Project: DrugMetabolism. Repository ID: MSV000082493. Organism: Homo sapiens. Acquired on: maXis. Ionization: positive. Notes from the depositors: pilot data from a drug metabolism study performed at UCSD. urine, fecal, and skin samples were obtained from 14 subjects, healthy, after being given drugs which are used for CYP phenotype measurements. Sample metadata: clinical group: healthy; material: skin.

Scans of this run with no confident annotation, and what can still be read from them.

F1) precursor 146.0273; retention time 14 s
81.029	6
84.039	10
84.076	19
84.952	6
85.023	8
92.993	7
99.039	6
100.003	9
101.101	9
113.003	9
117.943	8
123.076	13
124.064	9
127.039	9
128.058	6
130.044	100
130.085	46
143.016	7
Tentative composition C5H8NO2S+. This ion alone may not settle the call. Much of the strong signal is not assigned to this ion.

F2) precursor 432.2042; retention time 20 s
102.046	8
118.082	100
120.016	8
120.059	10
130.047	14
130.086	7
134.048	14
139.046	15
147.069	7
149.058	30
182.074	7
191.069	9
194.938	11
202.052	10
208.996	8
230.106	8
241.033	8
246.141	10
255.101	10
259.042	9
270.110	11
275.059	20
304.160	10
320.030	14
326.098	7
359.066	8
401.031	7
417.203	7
Tentative composition C23H30NO7+. A better scan would help confirm this.

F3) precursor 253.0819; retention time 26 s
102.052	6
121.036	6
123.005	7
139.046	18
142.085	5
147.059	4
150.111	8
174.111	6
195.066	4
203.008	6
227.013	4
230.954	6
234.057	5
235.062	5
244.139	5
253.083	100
Tentative composition C11H13N2O5+. This ion alone may not settle the call.

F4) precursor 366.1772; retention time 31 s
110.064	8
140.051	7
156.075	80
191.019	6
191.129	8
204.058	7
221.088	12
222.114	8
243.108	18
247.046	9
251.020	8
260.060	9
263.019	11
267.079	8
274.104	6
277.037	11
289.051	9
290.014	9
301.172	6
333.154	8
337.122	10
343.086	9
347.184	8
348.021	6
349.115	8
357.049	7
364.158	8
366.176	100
Ion C16H24N5O5+, likely [M+H-H2O]+ of C16H25N5O6; structure open. A better scan would help confirm this. Estimated probability 0.72.
Annotated peaks: m/z 156.075 C6H10N3O2+; m/z 191.129 C10H15N4+ (C6H9NO5 lost); m/z 221.088 C6H13N4O5+ (C10H11N lost); m/z 243.108 C9H15N4O4+ (C7H9NO lost); m/z 366.176 C16H24N5O5+ precursor
Possible structures (probability): CC(C)C(NC(=O)C(N)CCC(=O)O)C(=O)NC(Cc1cnc[nH]1)C(=O)O as [M+H-H2O]+: 0.30; CC(C)C(NC(=O)C1CCC(=O)N1)C(=O)NC(Cc1cnc[nH]1)C(=O)O as [M+H]+ (in silico): 0.05; none of these: 0.65

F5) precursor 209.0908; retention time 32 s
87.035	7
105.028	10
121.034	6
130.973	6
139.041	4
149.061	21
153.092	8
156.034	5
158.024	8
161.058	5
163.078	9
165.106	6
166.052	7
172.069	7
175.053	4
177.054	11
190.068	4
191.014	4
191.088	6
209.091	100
Tentative composition C10H13N2O3+. A better scan would help confirm this.

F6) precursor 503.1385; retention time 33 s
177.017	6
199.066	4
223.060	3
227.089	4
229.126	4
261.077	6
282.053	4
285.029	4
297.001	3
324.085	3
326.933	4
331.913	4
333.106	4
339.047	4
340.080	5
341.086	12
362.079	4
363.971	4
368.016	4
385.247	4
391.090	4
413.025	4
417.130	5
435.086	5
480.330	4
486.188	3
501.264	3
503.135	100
Neutral losses: C6H10O5 to 341.086. Formula candidates: C25H29O7P2+, score 0.21.

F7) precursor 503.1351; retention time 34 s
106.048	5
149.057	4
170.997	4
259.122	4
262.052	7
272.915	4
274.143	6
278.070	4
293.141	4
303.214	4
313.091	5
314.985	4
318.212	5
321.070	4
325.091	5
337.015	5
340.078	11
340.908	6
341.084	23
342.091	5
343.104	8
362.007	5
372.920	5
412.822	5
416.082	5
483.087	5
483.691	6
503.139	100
Neutral losses: C6H10O5 to 341.084. Small ions: 106.048 C3H8NO3+.

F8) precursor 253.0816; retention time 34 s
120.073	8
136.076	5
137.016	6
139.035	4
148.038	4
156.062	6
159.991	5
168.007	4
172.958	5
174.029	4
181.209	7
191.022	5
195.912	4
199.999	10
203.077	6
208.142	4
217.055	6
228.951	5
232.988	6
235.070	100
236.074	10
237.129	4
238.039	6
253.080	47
Neutral losses: H2O to 235.070. Formula candidates: C11H13N2O5+, score 0.80. Top candidate: [M+H]+ of C11H12N2O5. Assuming C11H13N2O5+: peaks explained: 235.070 C11H11N2O4+, 148.038 C8H6NO2+, 139.035 C2H7N2O5+, 136.076 C8H10NO+.
